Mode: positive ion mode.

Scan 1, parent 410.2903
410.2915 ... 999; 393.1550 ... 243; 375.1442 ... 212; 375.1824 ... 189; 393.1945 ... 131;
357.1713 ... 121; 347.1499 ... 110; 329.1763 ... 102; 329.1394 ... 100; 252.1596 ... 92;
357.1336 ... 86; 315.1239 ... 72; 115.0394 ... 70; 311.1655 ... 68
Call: By mass alone: 115.0394 C5H7O3+. RT 5.8 min.

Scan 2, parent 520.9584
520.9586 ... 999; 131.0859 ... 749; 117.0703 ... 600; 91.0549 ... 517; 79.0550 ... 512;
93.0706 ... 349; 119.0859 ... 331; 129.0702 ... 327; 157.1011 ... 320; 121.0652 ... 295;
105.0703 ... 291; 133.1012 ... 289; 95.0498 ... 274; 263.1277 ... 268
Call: By mass alone: 131.0859 C10H11+, 129.0702 C10H9+, 121.0652 C8H9O+, 119.0859 C9H11+, 117.0703 C9H9+, 105.0703 C8H9+, 95.0498 C6H7O+, 93.0706 C7H9+, 91.0549 C7H7+, 79.0550 C6H7+. RT 5.8 min.

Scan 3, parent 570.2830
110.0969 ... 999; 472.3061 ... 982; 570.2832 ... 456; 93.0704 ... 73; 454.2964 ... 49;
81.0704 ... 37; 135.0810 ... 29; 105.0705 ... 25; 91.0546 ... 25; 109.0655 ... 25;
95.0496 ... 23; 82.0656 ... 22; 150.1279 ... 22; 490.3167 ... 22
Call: Tentative formulas, best first: C28H45NO9P+ (score 0.51, explains 95%). The first would be C28H44NO9P as [M+H]+. Under C28H45NO9P+: fragments: 472.3061 C28H42NO5+, 110.0969 C7H12N+, 93.0704 C7H9+. Losses from the precursor: H3PO4 to 472.3061. RT 6.0 min.

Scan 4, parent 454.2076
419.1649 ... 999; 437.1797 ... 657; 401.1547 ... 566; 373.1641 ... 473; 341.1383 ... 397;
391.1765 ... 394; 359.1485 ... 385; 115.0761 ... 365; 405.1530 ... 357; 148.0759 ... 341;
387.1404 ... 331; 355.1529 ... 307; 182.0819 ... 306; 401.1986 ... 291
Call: Ion formula C22H32NO9+; adduct and structure open. (p = 1.00). RT 6.1 min.
Peak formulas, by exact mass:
- 115.0761: C6H11O2+
- 182.0819: C9H12NO3+
- 391.1765: C21H27O7+ loss of CH5NO2

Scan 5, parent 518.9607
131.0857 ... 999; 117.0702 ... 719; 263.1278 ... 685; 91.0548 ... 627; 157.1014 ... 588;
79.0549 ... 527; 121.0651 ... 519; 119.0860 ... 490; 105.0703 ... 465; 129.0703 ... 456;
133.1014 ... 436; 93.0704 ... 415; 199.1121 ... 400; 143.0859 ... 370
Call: By mass alone: 157.1014 C12H13+, 143.0859 C11H11+, 131.0857 C10H11+, 129.0703 C10H9+, 121.0651 C8H9O+, 119.0860 C9H11+, 117.0702 C9H9+, 105.0703 C8H9+, 93.0704 C7H9+, 91.0548 C7H7+, 79.0549 C6H7+. RT 5.7 min.

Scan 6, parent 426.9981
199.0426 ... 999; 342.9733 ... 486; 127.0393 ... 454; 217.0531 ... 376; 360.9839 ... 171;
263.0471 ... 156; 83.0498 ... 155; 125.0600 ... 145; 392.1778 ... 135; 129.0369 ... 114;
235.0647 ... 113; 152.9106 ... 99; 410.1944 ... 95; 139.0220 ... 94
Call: By mass alone: 127.0393 C6H7O3+, 125.0600 C7H9O2+, 83.0498 C5H7O+. RT 5.8 min.

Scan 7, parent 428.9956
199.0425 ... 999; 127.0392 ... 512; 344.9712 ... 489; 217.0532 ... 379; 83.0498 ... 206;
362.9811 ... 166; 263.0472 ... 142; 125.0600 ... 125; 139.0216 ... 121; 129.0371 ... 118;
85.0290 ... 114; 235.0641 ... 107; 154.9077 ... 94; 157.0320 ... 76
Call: By mass alone: 127.0392 C6H7O3+, 125.0600 C7H9O2+, 85.0290 C4H5O2+, 83.0498 C5H7O+. RT 5.8 min.

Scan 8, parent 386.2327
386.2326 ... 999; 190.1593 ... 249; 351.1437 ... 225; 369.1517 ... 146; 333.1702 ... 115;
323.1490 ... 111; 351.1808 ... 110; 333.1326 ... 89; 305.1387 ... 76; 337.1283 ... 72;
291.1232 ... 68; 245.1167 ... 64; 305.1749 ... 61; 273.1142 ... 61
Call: Best ion formula, uncertain: C23H32NO4+. RT 5.8 min.

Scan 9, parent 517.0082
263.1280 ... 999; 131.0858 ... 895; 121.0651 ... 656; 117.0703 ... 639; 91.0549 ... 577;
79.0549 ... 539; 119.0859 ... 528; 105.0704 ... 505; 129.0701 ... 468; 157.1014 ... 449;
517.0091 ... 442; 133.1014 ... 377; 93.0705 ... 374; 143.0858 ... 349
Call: By mass alone: 157.1014 C12H13+, 143.0858 C11H11+, 131.0858 C10H11+, 129.0701 C10H9+, 121.0651 C8H9O+, 119.0859 C9H11+, 117.0703 C9H9+, 105.0704 C8H9+, 93.0705 C7H9+, 91.0549 C7H7+, 79.0549 C6H7+. RT 5.4 min.

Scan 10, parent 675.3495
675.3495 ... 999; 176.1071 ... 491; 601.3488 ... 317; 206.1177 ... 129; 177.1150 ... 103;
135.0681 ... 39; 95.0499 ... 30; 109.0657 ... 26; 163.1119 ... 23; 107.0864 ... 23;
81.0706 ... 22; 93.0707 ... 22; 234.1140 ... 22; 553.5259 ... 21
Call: Tentative formulas, best first: C35H51N2O11+ (score 0.27, explains 87%). By mass alone: 109.0657 C7H9O+, 95.0499 C6H7O+. RT 5.7 min.

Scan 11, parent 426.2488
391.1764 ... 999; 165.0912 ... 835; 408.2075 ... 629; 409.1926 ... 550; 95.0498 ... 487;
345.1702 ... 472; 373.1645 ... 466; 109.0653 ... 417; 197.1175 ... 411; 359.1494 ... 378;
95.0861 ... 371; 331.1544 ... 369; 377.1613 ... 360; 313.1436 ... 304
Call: Ion formula C22H36NO7+; adduct and structure open. Another ion of the same compound would help confirm this. (p = 0.97). RT 6.2 min.
Peak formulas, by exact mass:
- 95.0498: C6H7O+
- 95.0861: C7H11+
- 109.0653: C7H9O+
- 165.0912: C10H13O2+
- 197.1175: C11H17O3+
- 313.1436: C19H21O4+
- 331.1544: C19H23O5+ loss of C3H13NO2
- 345.1702: C20H25O5+ loss of C2H11NO2

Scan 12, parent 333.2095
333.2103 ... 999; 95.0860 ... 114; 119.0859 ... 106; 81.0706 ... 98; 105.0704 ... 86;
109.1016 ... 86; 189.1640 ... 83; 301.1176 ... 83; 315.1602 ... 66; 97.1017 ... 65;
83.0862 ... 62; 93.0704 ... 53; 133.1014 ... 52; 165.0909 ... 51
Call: Tentative formulas, best first: C17H33O4S+ (score 0.27, explains 69%); C20H30ClN2+ (score 0.11, explains 65%). By mass alone: 119.0859 C9H11+, 109.1016 C8H13+, 105.0704 C8H9+, 97.1017 C7H13+, 95.0860 C7H11+, 93.0704 C7H9+, 83.0862 C6H11+, 81.0706 C6H9+. RT 5.8 min.

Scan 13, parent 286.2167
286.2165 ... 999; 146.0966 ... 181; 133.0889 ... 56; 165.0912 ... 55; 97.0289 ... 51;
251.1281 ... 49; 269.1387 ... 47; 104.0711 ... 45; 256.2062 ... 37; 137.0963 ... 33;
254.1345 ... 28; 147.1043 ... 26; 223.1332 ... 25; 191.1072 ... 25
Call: Best ion formula, uncertain: C19H28NO+. RT 5.6 min.

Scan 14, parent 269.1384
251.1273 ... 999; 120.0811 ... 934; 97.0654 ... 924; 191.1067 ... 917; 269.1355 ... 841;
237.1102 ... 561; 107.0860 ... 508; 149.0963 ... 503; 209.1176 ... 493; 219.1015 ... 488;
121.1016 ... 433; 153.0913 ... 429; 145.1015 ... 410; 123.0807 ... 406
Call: Losses from the precursor: C2H4O2 to 209.1176, C6H10O4 to 123.0807, C6H10O5 to 107.0860. By mass alone: 149.0963 C10H13O+, 123.0807 C8H11O+, 121.1016 C9H13+, 120.0811 C8H10N+, 107.0860 C8H11+, 97.0654 C6H9O+. RT 5.4 min.

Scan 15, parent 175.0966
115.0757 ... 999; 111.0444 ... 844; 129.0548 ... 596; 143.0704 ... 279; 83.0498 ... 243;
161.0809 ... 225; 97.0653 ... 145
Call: Likely Dimethyl adipate, COC(=O)CCCCC(=O)OC (C8H14O4, [M+H]+). Likely class: Fatty Acyls. (p = 0.75). RT 5.8 min.
Possible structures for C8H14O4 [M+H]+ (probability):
- Dimethyl adipate, COC(=O)CCCCC(=O)OC (0.75)
- other (0.25)
Peak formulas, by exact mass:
- 83.0498: C5H7O+ loss of C3H8O3
- 97.0653: C6H9O+ loss of C2H6O3
- 111.0444: C6H7O2+ loss of C2H8O2
- 115.0757: C6H11O2+ (piece *CCCCC(=O)OC)
- 129.0548: C6H9O3+ loss of C2H6O
- 143.0704: C7H11O3+ loss of CH4O
- 161.0809: C7H13O4+ loss of CH2

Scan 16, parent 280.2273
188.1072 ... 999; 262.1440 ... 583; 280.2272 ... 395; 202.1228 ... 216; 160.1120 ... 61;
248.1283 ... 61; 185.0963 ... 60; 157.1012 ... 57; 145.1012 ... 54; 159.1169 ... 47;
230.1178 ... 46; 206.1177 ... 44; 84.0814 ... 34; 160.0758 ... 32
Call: Unknown. RT 5.6 min.

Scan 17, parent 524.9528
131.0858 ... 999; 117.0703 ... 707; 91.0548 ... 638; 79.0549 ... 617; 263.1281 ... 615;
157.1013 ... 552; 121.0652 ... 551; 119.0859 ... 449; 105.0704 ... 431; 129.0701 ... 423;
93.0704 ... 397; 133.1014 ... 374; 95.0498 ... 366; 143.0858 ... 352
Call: By mass alone: 157.1013 C12H13+, 143.0858 C11H11+, 131.0858 C10H11+, 129.0701 C10H9+, 121.0652 C8H9O+, 119.0859 C9H11+, 117.0703 C9H9+, 105.0704 C8H9+, 95.0498 C6H7O+, 93.0704 C7H9+, 91.0548 C7H7+, 79.0549 C6H7+. RT 5.7 min.

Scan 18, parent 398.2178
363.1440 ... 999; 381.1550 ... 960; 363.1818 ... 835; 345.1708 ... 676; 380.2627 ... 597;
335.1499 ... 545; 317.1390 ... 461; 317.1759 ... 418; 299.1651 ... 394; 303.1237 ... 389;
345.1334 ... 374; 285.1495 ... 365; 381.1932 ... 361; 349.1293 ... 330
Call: Likely formula C20H28O7 ([M+NH4]+, ion C20H32NO7+). (p = 0.97). RT 5.8 min.
Peak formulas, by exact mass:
- 285.1495: C18H21O3+
- 299.1651: C19H23O3+ loss of CH9NO4
- 303.1237: C17H19O5+ loss of C3H13NO2
- 317.1390: C18H21O5+ loss of C2H11NO2
- 317.1759: C19H25O4+ loss of CH7NO3
- 335.1499: C18H23O6+ loss of C2H9NO
- 345.1708: C20H25O5+ loss of 2 H2O + NH3
- 363.1818: C20H27O6+ loss of H2O + NH3
- 381.1932: C20H29O7+ loss of NH3

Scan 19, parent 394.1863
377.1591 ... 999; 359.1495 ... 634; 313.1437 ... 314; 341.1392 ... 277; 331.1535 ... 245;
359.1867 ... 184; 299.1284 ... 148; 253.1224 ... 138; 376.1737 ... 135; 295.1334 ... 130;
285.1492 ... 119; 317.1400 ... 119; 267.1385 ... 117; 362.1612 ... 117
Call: Likely formula C20H24O7 ([M+NH4]+, ion C20H28NO7+). (p = 0.97). RT 5.8 min.
Peak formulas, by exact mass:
- 253.1224: C17H17O2+
- 267.1385: C18H19O2+
- 285.1492: C18H21O3+
- 295.1334: C19H19O3+ loss of CH9NO4
- 299.1284: C18H19O4+ loss of C2H9NO3
- 313.1437: C19H21O4+ loss of CH7NO3
- 317.1400: C18H21O5+ loss of C2H7NO2
- 341.1392: C20H21O5+ loss of 2 H2O + NH3
- 359.1495: C20H23O6+ loss of H2O + NH3
- 362.1612: C19H24NO6+ loss of CH4O

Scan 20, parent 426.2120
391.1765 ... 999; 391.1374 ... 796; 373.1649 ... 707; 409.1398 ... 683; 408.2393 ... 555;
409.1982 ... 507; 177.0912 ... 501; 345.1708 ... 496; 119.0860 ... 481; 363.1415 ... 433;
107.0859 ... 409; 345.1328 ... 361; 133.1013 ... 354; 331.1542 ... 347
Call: Best ion formula, uncertain: C21H32NO8+. (p = 0.81). RT 5.4 min.
Peak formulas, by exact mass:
- 107.0859: C8H11+
- 119.0860: C9H11+
- 177.0912: C11H13O2+
- 331.1542: C19H23O5+ loss of C2H9NO3
- 345.1708: C20H25O5+ loss of CH7NO3
- 373.1649: C21H25O6+ loss of 2 H2O + NH3
- 391.1765: C21H27O7+ loss of H2O + NH3

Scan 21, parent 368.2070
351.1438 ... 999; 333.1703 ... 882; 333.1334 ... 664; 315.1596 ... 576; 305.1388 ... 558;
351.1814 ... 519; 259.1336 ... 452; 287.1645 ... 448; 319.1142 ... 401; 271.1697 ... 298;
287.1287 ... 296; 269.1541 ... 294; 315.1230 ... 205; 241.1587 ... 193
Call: Likely formula C19H26O6 ([M+NH4]+, ion C19H30NO6+). (p = 0.98). RT 5.8 min.
Peak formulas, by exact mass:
- 241.1587: C17H21O+
- 259.1336: C16H19O3+
- 269.1541: C18H21O2+ loss of CH9NO4
- 271.1697: C18H23O2+ loss of CH7NO4
- 287.1287: C17H19O4+ loss of C2H11NO2
- 287.1645: C18H23O3+ loss of CH7NO3
- 305.1388: C17H21O5+ loss of C2H9NO
- 315.1596: C19H23O4+ loss of 2 H2O + NH3
- 333.1703: C19H25O5+ loss of H2O + NH3
- 351.1814: C19H27O6+ loss of NH3

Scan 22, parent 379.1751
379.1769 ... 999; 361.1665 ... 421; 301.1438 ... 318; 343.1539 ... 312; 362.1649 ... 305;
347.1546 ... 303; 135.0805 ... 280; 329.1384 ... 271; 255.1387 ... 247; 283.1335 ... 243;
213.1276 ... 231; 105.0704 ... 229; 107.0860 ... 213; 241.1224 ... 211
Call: Likely formula C20H26O7 ([M+H]+, ion C20H27O7+). (p = 0.83). RT 6.1 min.
Peak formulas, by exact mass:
- 105.0704: C8H9+
- 107.0860: C8H11+
- 135.0805: C9H11O+
- 213.1276: C15H17O+
- 241.1224: C16H17O2+
- 255.1387: C17H19O2+
- 283.1335: C18H19O3+ loss of C2H8O4
- 301.1438: C18H21O4+ loss of C2H6O3
- 329.1384: C19H21O5+ loss of CH6O2
- 361.1665: C20H25O6+ loss of H2O
- 379.1769: C20H27O7+ precursor

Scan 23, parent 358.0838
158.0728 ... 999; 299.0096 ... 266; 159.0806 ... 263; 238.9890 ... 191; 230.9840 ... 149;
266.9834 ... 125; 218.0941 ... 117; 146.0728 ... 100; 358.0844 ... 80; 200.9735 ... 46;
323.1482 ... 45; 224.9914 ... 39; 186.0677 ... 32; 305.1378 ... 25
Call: Probably not a sample metabolite as such: calcium adduct ion, CaC10H24NO8S+. (p = 0.54). RT 5.4 min.

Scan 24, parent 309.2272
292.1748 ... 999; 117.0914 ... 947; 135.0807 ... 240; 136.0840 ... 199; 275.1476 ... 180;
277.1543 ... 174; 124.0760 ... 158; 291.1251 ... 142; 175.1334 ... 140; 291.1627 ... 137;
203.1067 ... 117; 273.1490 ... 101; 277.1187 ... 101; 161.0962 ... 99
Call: Likely formula C15H32O6 ([M+H]+, ion C15H33O6+). Much of the strong signal is not assigned to this ion. RT 5.4 min.

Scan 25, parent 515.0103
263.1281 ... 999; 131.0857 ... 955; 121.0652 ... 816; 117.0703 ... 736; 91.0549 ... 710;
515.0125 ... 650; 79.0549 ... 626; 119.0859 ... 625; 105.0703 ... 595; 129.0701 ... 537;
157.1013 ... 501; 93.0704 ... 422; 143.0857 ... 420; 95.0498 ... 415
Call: By mass alone: 157.1013 C12H13+, 143.0857 C11H11+, 131.0857 C10H11+, 129.0701 C10H9+, 121.0652 C8H9O+, 119.0859 C9H11+, 117.0703 C9H9+, 105.0703 C8H9+, 95.0498 C6H7O+, 93.0704 C7H9+, 91.0549 C7H7+, 79.0549 C6H7+. RT 5.5 min.

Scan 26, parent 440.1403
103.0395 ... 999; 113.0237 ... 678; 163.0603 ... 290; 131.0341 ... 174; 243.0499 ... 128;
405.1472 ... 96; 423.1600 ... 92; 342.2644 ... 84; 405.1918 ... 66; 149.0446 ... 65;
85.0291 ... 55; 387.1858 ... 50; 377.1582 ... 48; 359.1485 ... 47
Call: Likely formula C16H22O13 ([M+NH4]+, ion C16H26NO13+). (p = 0.89). RT 5.7 min.
Peak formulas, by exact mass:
- 85.0291: C4H5O2+
- 103.0395: C4H7O3+
- 113.0237: C5H5O3+
- 131.0341: C5H7O4+
- 149.0446: C5H9O5+
- 163.0603: C6H11O5+
- 243.0499: C10H11O7+

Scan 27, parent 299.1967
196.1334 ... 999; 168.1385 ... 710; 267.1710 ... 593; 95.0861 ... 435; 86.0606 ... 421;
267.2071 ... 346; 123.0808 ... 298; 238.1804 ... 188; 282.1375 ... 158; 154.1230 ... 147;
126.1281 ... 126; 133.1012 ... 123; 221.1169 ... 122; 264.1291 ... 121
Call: Tentative formulas, best first: C15H27N2O4+ (score 0.64, explains 85%). The first would be C15H26N2O4 as [M+H]+. Under C15H27N2O4+: fragment formulas: 267.1710 C14H23N2O3+, 238.1804 C14H24NO2+, 196.1334 C11H18NO2+, 168.1385 C10H18NO+, 154.1230 C9H16NO+, 126.1281 C8H16N+, 123.0808 C8H11O+, 95.0861 C7H11+, 86.0606 C4H8NO+. Losses from the precursor: CH4O to 267.1710. RT 5.6 min.

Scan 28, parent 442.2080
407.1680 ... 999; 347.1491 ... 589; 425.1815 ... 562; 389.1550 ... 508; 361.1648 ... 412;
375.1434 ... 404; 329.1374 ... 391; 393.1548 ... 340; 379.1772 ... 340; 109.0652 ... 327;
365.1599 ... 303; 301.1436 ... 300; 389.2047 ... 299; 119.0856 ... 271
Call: Ion formula C21H32NO9+; adduct and structure open. (p = 1.00). RT 6.1 min.
Peak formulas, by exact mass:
- 109.0652: C7H9O+
- 119.0856: C9H11+
- 301.1436: C18H21O4+
- 347.1491: C19H23O6+ loss of C2H9NO3
- 361.1648: C20H25O6+ loss of CH7NO3
- 365.1599: C19H25O7+ loss of C2H7NO2
- 379.1772: C20H27O7+ loss of CH5NO2
- 389.2047: C18H31NO8+•
- 393.1548: C20H25O8+ loss of CH7NO
- 425.1815: C21H29O9+ loss of NH3

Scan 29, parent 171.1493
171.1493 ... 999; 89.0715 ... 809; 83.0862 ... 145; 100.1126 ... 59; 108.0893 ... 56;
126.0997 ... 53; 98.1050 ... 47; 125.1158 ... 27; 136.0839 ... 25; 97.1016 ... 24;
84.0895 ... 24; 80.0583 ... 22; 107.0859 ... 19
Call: Likely formula C9H18N2O ([M+H]+, ion C9H19N2O+). (p = 0.89). RT 5.6 min.
Possible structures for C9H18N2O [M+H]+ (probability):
- 2-amino-N-cyclohexylpropanamide, CC(N)C(=O)NC1CCCCC1 (0.08)
- 2-(methylamino)-N-(1-methylcyclopentyl)acetamide, CNCC(=O)NC1(C)CCCC1 (0.04)
- 1-Cyclohexyl-3-ethylurea, CCNC(=O)NC1CCCCC1 (0.04)
- other (0.84)
Peak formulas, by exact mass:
- 83.0862: C6H11+ loss of C3H8N2O
- 89.0715: C3H9N2O+ loss of C6H10
- 100.1126: C6H14N+ loss of C3H5NO
- 171.1493: C9H19N2O+ precursor

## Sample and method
Source given for the study: environmental samples
Mass spectrometer: Q Exactive
Setting: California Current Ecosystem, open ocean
Extract: solid-phase extraction, PPL cartridge
Material: seawater dissolved organic matter
Project: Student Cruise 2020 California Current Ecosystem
Keywords: DOM, Ocean, CCE
